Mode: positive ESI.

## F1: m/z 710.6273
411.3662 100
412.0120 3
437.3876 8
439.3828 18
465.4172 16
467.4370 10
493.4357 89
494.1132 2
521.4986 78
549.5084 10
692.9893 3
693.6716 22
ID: Composition C43H84NO6+; not identified further. This scan alone may not settle the call. Retention time: 1517 s.

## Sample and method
Mass spectrometer: LTQ Velos ETD
Preparation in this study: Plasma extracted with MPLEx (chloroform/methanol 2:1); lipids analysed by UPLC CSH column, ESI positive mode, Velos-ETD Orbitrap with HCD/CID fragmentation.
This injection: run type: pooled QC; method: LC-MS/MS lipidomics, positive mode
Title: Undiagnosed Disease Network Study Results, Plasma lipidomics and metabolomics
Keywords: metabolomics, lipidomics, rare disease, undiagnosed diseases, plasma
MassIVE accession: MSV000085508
